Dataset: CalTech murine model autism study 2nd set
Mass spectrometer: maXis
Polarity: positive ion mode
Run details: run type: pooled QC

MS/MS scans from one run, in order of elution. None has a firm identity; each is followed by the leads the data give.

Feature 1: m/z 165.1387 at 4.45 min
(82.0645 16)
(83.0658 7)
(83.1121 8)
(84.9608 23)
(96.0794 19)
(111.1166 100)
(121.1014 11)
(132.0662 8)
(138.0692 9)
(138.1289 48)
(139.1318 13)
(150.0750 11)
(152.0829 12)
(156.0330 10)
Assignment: Neutral losses: HCN to 138.1289. Likely formula C10H16N2 ([M+H]+, ion C10H17N2+). This scan alone may not settle the call.
Ranked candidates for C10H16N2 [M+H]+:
  2,5-diisocyano-2,5-dimethylhexane, [C-]#[N+]C(C)(C)CCC(C)(C)[N+]#[C-], p=30%
  1,8-diisocyanooctane, [C-]#[N+]CCCCCCCC[N+]#[C-], p=14%
  2,2,5,5-tetramethylhexanedinitrile, CC(C)(C#N)CCC(C)(C)C#N, p=10%
  2,5-diisocyano-2,4-dimethylhexane, [C-]#[N+]C(C)C(C)CC(C)(C)[N+]#[C-], p=5%
  other, p=41%

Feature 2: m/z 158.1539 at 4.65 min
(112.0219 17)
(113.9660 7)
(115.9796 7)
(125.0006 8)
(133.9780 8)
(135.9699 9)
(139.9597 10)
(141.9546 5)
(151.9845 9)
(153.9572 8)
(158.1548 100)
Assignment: Tentative composition C9H20NO+.

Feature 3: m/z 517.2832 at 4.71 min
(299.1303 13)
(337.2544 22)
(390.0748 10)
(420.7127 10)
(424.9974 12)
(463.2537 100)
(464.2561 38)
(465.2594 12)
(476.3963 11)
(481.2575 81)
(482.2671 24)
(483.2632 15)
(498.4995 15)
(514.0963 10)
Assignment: Likely formula C26H44O8S ([M+H]+, ion C26H45O8S+).

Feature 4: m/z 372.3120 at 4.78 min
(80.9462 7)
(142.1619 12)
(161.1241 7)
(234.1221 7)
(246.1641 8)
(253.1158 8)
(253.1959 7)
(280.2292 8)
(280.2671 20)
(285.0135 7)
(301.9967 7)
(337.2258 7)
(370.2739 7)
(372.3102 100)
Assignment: Tentative composition C21H42NO4+. This scan alone may not settle the call.

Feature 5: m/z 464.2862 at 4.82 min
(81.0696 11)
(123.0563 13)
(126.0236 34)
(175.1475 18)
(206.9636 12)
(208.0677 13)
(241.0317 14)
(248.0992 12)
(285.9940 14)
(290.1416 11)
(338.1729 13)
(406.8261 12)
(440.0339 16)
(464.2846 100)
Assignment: Low-mass fragments fit 81.0696 C6H9+.

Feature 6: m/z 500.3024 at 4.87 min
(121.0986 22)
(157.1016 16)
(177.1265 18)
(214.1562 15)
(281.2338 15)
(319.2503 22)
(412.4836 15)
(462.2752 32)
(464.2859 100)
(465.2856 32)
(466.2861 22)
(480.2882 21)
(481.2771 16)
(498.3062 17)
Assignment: Ion formula C26H46NO6S+; adduct and structure open. This scan alone may not settle the call.

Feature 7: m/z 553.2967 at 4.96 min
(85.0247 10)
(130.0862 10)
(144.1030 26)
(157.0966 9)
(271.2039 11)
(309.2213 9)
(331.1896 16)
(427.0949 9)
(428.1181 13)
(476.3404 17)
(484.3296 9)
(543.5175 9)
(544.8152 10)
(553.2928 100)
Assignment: Not annotated.

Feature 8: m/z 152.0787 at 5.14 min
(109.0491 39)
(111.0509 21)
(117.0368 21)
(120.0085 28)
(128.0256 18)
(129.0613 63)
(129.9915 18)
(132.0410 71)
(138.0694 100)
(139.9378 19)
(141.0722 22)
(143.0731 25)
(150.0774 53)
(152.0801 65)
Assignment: Low-mass fragments fit 109.0491 C3H9O4+.

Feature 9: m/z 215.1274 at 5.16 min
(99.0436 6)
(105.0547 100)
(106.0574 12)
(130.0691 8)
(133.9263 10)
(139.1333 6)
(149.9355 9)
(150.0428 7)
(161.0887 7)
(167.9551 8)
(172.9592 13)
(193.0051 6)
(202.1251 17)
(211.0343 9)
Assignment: Peaks explained: 105.0547 C4H9O3+, 99.0436 C5H7O2+. Tentative composition C11H19O4+.

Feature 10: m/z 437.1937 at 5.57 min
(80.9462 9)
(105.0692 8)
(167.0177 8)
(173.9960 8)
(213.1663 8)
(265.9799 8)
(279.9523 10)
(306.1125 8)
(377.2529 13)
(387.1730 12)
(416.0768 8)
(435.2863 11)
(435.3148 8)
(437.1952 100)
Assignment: Tentative composition C24H30NaO6+. This ion alone may not settle the call.

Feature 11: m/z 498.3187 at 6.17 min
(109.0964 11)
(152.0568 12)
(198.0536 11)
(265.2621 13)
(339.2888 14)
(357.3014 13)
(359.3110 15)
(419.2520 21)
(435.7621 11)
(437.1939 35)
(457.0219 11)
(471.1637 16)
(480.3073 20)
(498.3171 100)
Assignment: Neutral losses: H2O to 480.3073, C2H8NO4P to 357.3014.

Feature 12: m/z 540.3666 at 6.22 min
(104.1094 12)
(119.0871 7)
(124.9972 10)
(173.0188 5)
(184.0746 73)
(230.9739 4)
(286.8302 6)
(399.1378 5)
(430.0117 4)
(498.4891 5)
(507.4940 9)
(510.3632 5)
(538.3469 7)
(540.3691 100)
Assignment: Tentative composition C26H55NO8P+.

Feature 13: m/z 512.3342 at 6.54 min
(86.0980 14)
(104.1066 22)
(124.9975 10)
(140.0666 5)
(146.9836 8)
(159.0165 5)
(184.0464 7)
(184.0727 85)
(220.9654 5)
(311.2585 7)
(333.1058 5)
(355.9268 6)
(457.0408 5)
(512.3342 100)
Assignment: Peaks explained: 311.2585 C19H35O3+, 184.0727 C5H15NO4P+, 146.9836 C4H4O4P+, 104.1066 C5H14NO+. Likely formula C24H50NO8P ([M+H]+, ion C24H51NO8P+).

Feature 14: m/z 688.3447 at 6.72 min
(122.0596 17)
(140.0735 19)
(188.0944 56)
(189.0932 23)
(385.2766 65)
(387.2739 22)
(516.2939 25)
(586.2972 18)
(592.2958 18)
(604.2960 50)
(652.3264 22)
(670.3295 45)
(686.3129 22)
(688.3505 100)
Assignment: Unassigned.

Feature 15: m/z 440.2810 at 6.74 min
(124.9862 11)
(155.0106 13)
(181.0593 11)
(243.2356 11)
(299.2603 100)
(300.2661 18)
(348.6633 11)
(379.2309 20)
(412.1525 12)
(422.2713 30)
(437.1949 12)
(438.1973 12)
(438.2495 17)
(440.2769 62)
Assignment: Neutral losses: H2O to 422.2713.

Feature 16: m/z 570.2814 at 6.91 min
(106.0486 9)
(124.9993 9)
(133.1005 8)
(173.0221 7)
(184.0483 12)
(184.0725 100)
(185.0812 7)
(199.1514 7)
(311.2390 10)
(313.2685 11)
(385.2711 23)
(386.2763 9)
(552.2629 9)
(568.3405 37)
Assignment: Tentatively the lipid LPS 22:6 (C28H44NO9P, [M+H]+). This scan alone may not settle the call.

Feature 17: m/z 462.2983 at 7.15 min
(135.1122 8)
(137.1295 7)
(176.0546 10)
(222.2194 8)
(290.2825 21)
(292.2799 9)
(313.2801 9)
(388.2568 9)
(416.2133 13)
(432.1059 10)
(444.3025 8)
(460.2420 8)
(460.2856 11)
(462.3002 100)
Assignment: Tentative composition C23H45NO6P+. This scan alone may not settle the call.

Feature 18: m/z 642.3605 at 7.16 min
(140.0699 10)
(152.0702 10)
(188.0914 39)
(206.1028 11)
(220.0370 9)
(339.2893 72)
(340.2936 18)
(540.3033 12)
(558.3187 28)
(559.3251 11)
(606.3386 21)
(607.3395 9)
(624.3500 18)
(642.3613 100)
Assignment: Neutral losses: H2O to 624.3500, 2 H2O to 606.3386.

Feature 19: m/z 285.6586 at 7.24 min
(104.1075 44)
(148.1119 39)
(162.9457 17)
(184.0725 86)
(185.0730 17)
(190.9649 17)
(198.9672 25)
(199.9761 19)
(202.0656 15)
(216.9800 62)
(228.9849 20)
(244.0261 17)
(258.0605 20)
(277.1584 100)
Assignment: Unassigned.

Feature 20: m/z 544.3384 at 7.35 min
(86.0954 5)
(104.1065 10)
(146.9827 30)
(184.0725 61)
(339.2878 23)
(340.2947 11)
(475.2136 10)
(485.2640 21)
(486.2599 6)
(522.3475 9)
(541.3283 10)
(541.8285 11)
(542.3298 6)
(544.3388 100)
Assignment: Neutral losses: C3H9N to 485.2640. Ion formula C26H52NNaO7P+; adduct and structure open. Class: Glycerophospholipids. This scan alone may not settle the call.

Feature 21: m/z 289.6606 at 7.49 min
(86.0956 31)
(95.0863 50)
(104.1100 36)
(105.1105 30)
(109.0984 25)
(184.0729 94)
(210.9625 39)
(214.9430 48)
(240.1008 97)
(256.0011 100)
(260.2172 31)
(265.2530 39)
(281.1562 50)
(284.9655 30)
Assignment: Low-mass fragments fit 86.0956 C5H12N+.

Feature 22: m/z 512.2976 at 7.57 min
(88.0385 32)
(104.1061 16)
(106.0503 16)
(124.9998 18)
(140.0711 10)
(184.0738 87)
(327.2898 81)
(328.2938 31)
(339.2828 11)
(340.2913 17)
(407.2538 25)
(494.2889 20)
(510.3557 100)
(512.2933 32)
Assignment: Neutral losses: H2O to 494.2889. Main product ions: 327.2898 C20H39O3+, 184.0738 C5H15NO4P+. Ion formula C23H47NO9P+; adduct and structure open. Class: Glycerophospholipids.

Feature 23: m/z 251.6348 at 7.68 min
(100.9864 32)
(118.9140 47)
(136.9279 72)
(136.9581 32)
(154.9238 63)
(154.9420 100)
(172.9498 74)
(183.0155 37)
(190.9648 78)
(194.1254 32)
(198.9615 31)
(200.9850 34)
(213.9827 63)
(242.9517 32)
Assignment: Likely inorganic or metal-containing ion.

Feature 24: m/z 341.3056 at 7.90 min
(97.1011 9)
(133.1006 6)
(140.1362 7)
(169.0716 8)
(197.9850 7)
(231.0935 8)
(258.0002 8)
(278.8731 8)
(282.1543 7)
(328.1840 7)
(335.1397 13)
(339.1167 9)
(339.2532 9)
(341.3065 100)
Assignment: Tentative composition C21H41O3+. Possibly formed in the source.

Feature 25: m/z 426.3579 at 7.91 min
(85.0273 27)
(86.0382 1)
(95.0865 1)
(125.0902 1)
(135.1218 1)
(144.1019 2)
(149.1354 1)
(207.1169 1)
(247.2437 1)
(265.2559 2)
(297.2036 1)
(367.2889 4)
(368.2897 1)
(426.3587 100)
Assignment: Ion formula C25H48NO4+; adduct and structure open. This scan alone may not settle the call.

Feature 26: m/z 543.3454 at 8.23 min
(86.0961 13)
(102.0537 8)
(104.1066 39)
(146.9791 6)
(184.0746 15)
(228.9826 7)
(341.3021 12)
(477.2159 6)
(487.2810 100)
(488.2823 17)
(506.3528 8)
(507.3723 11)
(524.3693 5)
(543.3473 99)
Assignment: Neutral losses: C4H8 to 487.2810. Low-mass fragments fit 104.1066 C5H14NO+, 86.0961 C5H12N+. Often a marker: 104.1066 (choline); isomers are possible.

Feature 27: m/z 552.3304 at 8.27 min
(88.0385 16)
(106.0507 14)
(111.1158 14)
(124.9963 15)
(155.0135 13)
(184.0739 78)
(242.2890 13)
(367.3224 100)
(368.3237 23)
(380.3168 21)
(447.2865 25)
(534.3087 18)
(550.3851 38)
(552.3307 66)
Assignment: Likely formula C26H50NO9P ([M+H]+, ion C26H51NO9P+). Class: Glycerophospholipids.

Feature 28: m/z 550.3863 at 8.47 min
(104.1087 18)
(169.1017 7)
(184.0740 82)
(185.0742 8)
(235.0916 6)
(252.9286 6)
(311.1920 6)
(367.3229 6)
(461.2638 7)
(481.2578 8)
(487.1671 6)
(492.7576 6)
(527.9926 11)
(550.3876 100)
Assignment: Peaks explained: 184.0740 C5H15NO4P+, 169.1017 C13H13+. Tentatively the lipid LPC 20:1 (C28H56NO7P, [M+H]+).

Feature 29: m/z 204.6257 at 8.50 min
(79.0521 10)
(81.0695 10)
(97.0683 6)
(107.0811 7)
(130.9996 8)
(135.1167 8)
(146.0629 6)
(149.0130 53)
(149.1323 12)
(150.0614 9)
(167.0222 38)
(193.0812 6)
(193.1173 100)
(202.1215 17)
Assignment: Unassigned.
